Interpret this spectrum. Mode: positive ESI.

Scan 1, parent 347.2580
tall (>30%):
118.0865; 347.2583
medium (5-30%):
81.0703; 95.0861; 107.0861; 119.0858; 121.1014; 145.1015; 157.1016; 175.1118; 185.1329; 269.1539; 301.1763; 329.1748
Best ion formula, uncertain: C22H35O3+. Observed at 459 s.
Peak formulas, by exact mass: 347.2583: C22H35O3+ precursor; 185.1329: C14H17+ (loss of C8H18O3); 175.1118: C12H15O+ (loss of C10H20O2); 157.1016: C12H13+ (loss of C10H22O3); 145.1015: C11H13+; 121.1014: C9H13+; 119.0858: C9H11+; 107.0861: C8H11+; 95.0861: C7H11+; 81.0703: C6H9+

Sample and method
Source given for the study: environmental samples
Mass spectrometer: Q Exactive HF
Preparation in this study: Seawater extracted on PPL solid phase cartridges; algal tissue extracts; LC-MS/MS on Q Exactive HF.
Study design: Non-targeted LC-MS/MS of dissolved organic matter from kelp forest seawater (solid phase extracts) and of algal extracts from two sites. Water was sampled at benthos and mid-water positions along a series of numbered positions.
Material: seawater dissolved organic matter
Water position: Mid_water
Setting: kelp forest site 2
Extract: PPL solid phase extraction
Data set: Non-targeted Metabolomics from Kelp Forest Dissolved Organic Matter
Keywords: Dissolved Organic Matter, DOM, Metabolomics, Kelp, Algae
